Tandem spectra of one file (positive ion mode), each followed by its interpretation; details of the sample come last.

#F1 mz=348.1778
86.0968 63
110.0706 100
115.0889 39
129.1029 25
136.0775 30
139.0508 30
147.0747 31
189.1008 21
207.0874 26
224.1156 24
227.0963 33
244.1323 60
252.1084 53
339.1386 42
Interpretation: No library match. No confident formula. By mass alone: 129.1029 C6H13N2O+, 86.0968 C5H12N+. Commonly read as 86.0968 (leucine or isoleucine immonium), though other structures fit. RT = 0.8 min

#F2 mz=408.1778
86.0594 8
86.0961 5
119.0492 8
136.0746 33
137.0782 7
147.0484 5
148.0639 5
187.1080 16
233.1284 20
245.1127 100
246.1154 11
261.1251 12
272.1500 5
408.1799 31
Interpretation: C19H26N3O7+; most likely C19H25N3O7 as [M+H]+. No structure assigned. Confidence 0.71. RT = 0.8 min.
Peak formulas, by exact mass: 86.0594 C4H8NO+; 86.0961 C5H12N+; 119.0492 C8H7O+; 136.0746 C8H10NO+; 187.1080 C8H15N2O3+; 233.1284 C13H17N2O2+; 245.1127 C10H17N2O5+; 261.1251 C17H15N3+•; 272.1500 C13H22NO5+; 408.1799 C19H26N3O7+ (precursor)
Candidates for C19H25N3O7 [M+H]+, with the chance of each: Tyr-Pro-Glu, NC(Cc1ccc(O)cc1)C(=O)N1CCCC1C(=O)NC(CCC(=O)O)C(=O)O: 0.18; not listed: 0.82

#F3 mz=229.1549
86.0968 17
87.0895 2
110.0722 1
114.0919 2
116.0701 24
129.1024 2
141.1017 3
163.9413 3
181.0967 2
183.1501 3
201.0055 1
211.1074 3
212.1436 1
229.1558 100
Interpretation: C11H21N2O3+; most likely C11H20N2O3 as [M+H]+. No structure assigned. Class: Carboxylic acids and derivatives. Confidence 0.86. RT = 0.8 min.
Peak formulas, by exact mass: 86.0968 C5H12N+; 114.0919 C6H12NO+; 116.0701 C5H10NO2+; 129.1024 C6H13N2O+; 141.1017 C7H13N2O+; 181.0967 C9H13N2O2+; 229.1558 C11H21N2O3+ (precursor)
Candidates for C11H20N2O3 [M+H]+, with the chance of each: H-Ile-Pro-OH, CCC(C)C(N)C(=O)N1CCCC1C(=O)O: 0.08; Leucylproline, CC(C)CC(N)C(=O)N1CCCC1C(=O)O: 0.05; not listed: 0.87

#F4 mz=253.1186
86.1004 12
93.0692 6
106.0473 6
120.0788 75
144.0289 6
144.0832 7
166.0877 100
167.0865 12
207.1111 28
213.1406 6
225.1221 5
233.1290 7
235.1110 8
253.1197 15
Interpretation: The ion is C12H17N2O4+. This scan alone may not settle the call. RT = 0.8 min

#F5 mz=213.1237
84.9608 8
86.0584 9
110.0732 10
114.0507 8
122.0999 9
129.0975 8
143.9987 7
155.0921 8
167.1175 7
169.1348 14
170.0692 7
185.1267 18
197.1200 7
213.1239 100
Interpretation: Ion formula probably C10H17N2O3+. RT = 0.8 min

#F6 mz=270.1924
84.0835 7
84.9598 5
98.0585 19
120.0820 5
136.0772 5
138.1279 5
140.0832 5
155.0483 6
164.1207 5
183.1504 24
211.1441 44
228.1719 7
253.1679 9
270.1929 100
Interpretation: The ion is C12H24N5O2+. This scan alone may not settle the call. RT = 0.8 min

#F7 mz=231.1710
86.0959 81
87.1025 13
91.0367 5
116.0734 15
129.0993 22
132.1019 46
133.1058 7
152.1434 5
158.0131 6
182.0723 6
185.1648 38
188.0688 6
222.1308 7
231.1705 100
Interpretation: C11H23N2O3+; most likely C11H22N2O3 as [M+H]+. No structure assigned. Class: Carboxylic acids and derivatives. This scan alone may not settle the call. Confidence 0.92. RT = 0.8 min.
Peak formulas, by exact mass: 86.0959 C5H12N+; 132.1019 C6H14NO2+; 152.1434 C10H18N+; 185.1648 C10H21N2O+; 231.1705 C11H23N2O3+ (precursor)
Candidates for C11H22N2O3 [M+H]+, with the chance of each: Valylleucine, CC(C)CC(NC(=O)C(N)C(C)C)C(=O)O: 0.23; ValylIsoleucine, CCC(C)C(NC(=O)C(N)C(C)C)C(=O)O: 0.10; Leucylvaline, CC(C)CC(N)C(=O)NC(C(=O)O)C(C)C: 0.04; not listed: 0.63

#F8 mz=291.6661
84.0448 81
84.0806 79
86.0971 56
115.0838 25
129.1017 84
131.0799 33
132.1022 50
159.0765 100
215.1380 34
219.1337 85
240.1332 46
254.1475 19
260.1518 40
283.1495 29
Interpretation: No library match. No confident formula. By mass alone: 86.0971 C5H12N+, 84.0806 C5H10N+, 84.0448 C4H6NO+. Commonly read as 86.0971 (leucine or isoleucine immonium), 84.0806 (lysine or pipecolate immonium), 84.0448 (glutamate or glutamine fragment), though other structures fit. RT = 0.8 min

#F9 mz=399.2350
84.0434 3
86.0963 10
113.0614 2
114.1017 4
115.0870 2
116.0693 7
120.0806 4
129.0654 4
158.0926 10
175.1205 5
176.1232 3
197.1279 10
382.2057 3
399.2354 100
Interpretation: Tentatively Pyroglutamylisoleucylarginine, CCC(C)C(NC(=O)C1CCC(=O)N1)C(=O)NC(CCCN=C(N)N)C(=O)O or a related isomer (C17H30N6O5, [M+H]+). Confidence 0.50. RT = 0.8 min.
Peak formulas, by exact mass: 84.0434 C4H6NO+; 86.0963 C5H12N+; 114.1017 C5H12N3+; 115.0870 C5H11N2O+; 116.0693 C5H10NO2+; 120.0806 C8H10N+; 129.0654 C5H9N2O2+; 158.0926 C6H12N3O2+; 197.1279 C10H17N2O2+; 382.2057 C17H28N5O5+; 399.2354 C17H31N6O5+ (precursor)
Candidates for C17H30N6O5 [M+H]+, with the chance of each: Pyroglutamylisoleucylarginine, CCC(C)C(NC(=O)C1CCC(=O)N1)C(=O)NC(CCCN=C(N)N)C(=O)O: 0.50; CC(C)CC(NC(=O)C1CCC(=O)N1)C(=O)NC(CCCN=C(N)N)C(=O)O: 0.25; not listed: 0.25

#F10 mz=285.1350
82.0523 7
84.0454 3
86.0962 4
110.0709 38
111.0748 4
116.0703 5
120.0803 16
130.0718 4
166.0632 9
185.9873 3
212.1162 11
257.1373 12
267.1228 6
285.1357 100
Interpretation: Tentatively CYCLO(-HIS-PHE), O=C1NC(Cc2cnc[nH]2)C(=O)NC1Cc1ccccc1 or a related isomer (C15H16N4O2, [M+H]+). Class: Carboxylic acids and derivatives. Confidence 0.59. RT = 0.8 min.
Peak formulas, by exact mass: 86.0962 C5H12N+; 110.0709 C5H8N3+; 116.0703 C5H10NO2+; 120.0803 C8H10N+; 212.1162 C13H14N3+; 257.1373 C14H17N4O+; 267.1228 C15H15N4O+; 285.1357 C15H17N4O2+ (precursor)
Candidates for C15H16N4O2 [M+H]+, with the chance of each: CYCLO(-HIS-PHE), O=C1NC(Cc2cnc[nH]2)C(=O)NC1Cc1ccccc1: 0.59; not listed: 0.41

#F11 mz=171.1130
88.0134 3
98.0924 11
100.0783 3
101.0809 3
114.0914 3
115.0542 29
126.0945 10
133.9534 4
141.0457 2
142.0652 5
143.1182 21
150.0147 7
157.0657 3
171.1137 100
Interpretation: The ion is C8H15N2O2+. This scan alone may not settle the call. RT = 0.9 min

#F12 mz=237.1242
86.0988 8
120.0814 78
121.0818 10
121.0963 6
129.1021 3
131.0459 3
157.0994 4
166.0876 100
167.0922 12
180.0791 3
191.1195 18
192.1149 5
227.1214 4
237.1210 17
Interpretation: Ion formula probably C12H17N2O3+. This scan alone may not settle the call. RT = 0.9 min

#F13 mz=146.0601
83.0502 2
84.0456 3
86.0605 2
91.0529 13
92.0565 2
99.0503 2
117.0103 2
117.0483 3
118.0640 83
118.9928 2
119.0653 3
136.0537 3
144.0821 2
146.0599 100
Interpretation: The ion is C9H8NO+. This scan alone may not settle the call. Confidence 0.98. RT = 0.9 min.
Peak formulas, by exact mass: 91.0529 C7H7+; 118.0640 C8H8N+; 146.0599 C9H8NO+ (precursor)

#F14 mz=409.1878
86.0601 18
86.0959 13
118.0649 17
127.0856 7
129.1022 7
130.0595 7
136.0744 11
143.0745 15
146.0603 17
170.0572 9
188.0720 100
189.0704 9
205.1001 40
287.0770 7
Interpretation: C22H25N4O4+; most likely C22H24N4O4 as [M+H]+. No structure assigned. Confidence 0.81. RT = 0.9 min.
Peak formulas, by exact mass: 86.0601 C4H8NO+; 86.0959 C5H12N+; 118.0649 C8H8N+; 127.0856 C6H11N2O+; 129.1022 C6H13N2O+; 130.0595 C4H8N3O2+; 136.0744 C8H10NO+; 146.0603 C9H8NO+; 189.0704 C15H9+; 205.1001 C16H13+; 287.0770 C13H11N4O4+

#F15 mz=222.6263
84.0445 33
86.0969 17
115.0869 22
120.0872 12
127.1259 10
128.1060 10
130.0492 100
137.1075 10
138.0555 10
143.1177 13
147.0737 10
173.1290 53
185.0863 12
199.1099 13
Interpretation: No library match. No confident formula. RT = 0.9 min

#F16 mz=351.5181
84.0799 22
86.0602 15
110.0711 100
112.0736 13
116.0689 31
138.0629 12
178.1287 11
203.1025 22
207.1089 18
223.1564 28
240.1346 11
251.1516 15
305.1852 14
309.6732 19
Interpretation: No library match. No confident formula. By mass alone: 86.0602 C4H8NO+, 84.0799 C5H10N+. Commonly read as 84.0799 (lysine or pipecolate immonium), though other structures fit. RT = 0.9 min

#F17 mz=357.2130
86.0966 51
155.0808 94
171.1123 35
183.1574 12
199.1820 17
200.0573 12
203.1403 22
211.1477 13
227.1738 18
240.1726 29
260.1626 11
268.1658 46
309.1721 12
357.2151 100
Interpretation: Ion formula probably C16H29N4O5+. Confidence 0.62. RT = 1.0 min.
Peak formulas, by exact mass: 86.0966 C5H12N+; 155.0808 C7H11N2O2+; 171.1123 C8H15N2O2+; 203.1403 C12H17N3+•; 227.1738 C12H23N2O2+; 268.1658 C13H22N3O3+; 357.2151 C16H29N4O5+ (precursor)
Candidates, with the chance of each: CCC(C)C(NC(=O)CNC(=O)C1CCCN1)C(=O)NC(C)C(=O)O as [M+H]+ (in silico): 0.05; CC(C)CC(NC(=O)CNC(=O)C1CCCN1)C(=O)NC(C)C(=O)O as [M+H]+ (in silico): 0.05; CC(C)CC(NC(=O)C(C)NC(=O)C(N)C(C)O)C(=O)NC(C)C(=O)O as [M+H-H2O]+: 0.03; not listed: 0.87

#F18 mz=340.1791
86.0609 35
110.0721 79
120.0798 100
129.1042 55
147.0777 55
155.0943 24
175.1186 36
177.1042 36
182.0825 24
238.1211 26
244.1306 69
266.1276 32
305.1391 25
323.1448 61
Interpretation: [M+H]+ of C18H21N5O2; probably Alogliptin, Cn1c(=O)cc(N2CCCC(N)C2)n(Cc2ccccc2C#N)c1=O or a near isomer. This scan alone may not settle the call. Confidence 0.71. RT = 1.0 min.
Peak formulas, by exact mass: 86.0609 C4H8NO+; 120.0798 C8H10N+; 147.0777 C8H9N3+•; 175.1186 C6H15N4O2+; 182.0825 C12H10N2+•; 238.1211 C16H16NO+; 244.1306 C13H16N4O+•; 266.1276 C16H16N3O+; 305.1391 C18H17N4O+
Candidates for C18H21N5O2 [M+H]+, with the chance of each: Alogliptin, Cn1c(=O)cc(N2CCCC(N)C2)n(Cc2ccccc2C#N)c1=O: 0.35; not listed: 0.65

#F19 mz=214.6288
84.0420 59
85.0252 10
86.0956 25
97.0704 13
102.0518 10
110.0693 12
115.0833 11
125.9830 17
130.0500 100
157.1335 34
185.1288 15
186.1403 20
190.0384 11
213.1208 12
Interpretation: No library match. No confident formula. RT = 1.0 min

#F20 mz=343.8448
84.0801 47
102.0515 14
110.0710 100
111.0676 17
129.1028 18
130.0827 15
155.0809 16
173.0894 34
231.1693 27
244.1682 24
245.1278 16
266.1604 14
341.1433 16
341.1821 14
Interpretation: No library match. No confident formula. By mass alone: 129.1028 C6H13N2O+, 84.0801 C5H10N+. Commonly read as 84.0801 (lysine or pipecolate immonium), though other structures fit. RT = 1.0 min

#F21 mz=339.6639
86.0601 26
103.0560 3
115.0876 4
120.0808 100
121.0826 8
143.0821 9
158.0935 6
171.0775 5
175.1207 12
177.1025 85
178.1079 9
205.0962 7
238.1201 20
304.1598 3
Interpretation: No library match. No confident formula. By mass alone: 120.0808 C8H10N+, 86.0601 C4H8NO+. Commonly read as 120.0808 (phenylalanine immonium), though other structures fit. RT = 1.1 min

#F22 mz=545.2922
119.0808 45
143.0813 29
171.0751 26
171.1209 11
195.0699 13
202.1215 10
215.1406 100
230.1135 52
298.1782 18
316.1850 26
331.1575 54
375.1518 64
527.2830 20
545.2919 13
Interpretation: C23H41N6O9+; most likely C23H40N6O9 as [M+H]+. No structure assigned. Confidence 0.78. RT = 1.1 min.
Peak formulas, by exact mass: 119.0808 C4H11N2O2+; 143.0813 C6H11N2O2+; 171.0751 C7H11N2O3+; 202.1215 C13H16NO+; 215.1406 C13H17N3+•; 230.1135 C9H16N3O4+; 298.1782 C19H24NO2+; 316.1850 C14H26N3O5+; 331.1575 C8H23N6O8+; 375.1518 C14H23N4O8+; 527.2830 C23H39N6O8+; 545.2919 C23H41N6O9+ (precursor)
Candidates for C23H40N6O9 [M+H]+, with the chance of each: CC(C)C(NC(=O)C1CCCN1C(=O)C(NC(=O)C(CCC(N)=O)NC(=O)C(N)C(C)O)C(C)O)C(=O)O (in silico): 0.12; not listed: 0.88

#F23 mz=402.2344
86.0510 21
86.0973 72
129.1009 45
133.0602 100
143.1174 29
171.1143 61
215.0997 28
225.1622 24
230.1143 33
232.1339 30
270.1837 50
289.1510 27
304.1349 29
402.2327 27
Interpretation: Ion formula probably C17H32N5O6+. Confidence 0.63. RT = 1.1 min.
Peak formulas, by exact mass: 86.0973 C5H12N+; 129.1009 C6H13N2O+; 133.0602 C4H9N2O3+; 143.1174 C7H15N2O+; 215.0997 C7H13N5O3+•; 232.1339 C14H18NO2+; 289.1510 C11H21N4O5+; 304.1349 C11H20N4O6+•; 402.2327 C17H32N5O6+ (precursor)

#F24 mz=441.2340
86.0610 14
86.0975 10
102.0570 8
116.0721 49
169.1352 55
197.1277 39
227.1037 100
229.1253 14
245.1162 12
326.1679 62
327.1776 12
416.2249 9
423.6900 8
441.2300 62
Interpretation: C20H33N4O7+; most likely C20H32N4O7 as [M+H]+. No structure assigned. Confidence 0.88. RT = 1.1 min.
Peak formulas, by exact mass: 86.0610 C4H8NO+; 197.1277 C10H17N2O2+; 227.1037 C10H15N2O4+; 245.1162 C15H17O3+; 326.1679 C15H24N3O5+; 441.2300 C20H33N4O7+ (precursor)

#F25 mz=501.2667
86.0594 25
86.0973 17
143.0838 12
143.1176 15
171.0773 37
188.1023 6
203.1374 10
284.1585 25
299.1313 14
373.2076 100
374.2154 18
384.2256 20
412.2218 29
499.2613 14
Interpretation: C21H37N6O8+; most likely C21H36N6O8 as [M+H]+. No structure assigned. Confidence 0.77. RT = 1.1 min.
Peak formulas, by exact mass: 86.0594 C4H8NO+; 86.0973 C5H12N+; 143.1176 C7H15N2O+; 171.0773 C10H9N3+•; 188.1023 C7H14N3O3+; 203.1374 C9H19N2O3+; 284.1585 C13H22N3O4+; 299.1313 C7H19N6O7+; 373.2076 C16H29N4O6+

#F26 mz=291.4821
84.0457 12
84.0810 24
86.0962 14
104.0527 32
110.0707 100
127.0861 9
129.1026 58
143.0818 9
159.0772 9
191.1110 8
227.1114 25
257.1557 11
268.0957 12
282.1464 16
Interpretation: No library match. No confident formula. By mass alone: 86.0962 C5H12N+, 84.0810 C5H10N+. Commonly read as 84.0810 (lysine or pipecolate immonium), though other structures fit. RT = 1.1 min

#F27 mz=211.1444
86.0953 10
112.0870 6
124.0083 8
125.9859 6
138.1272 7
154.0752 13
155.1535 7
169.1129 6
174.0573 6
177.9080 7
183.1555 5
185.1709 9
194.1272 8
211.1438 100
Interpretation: Ion formula probably C11H19N2O2+. This scan alone may not settle the call. RT = 1.1 min

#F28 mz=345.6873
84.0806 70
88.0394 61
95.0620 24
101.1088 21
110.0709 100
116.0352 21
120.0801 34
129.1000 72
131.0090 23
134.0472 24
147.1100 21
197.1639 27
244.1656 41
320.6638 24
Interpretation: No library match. No confident formula. By mass alone: 120.0801 C8H10N+, 88.0394 C3H6NO2+, 84.0806 C5H10N+. Commonly read as 120.0801 (phenylalanine immonium), 84.0806 (lysine or pipecolate immonium), though other structures fit. RT = 1.1 min

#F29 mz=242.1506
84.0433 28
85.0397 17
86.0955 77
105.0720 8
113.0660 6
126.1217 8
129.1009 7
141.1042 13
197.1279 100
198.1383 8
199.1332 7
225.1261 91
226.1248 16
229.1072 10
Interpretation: C11H20N3O3+; most likely C11H19N3O3 as [M+H]+. No structure assigned. This scan alone may not settle the call. Confidence 0.76. RT = 1.1 min.
Peak formulas, by exact mass: 84.0433 C4H6NO+; 85.0397 C3H5N2O+; 86.0955 C5H12N+; 129.1009 C6H13N2O+; 197.1279 C10H17N2O2+

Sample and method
Species named by the depositors: Homo sapiens
Acquired on: maXis
Extract: SPE, 100% methanol elution
Medium: brain heart infusion broth
Setting: aerobic
Material: culture supernatant
Method: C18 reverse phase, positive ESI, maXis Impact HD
Strain: Ralstonia sp. 5 2 56FAA
Title: HMP cultures full set
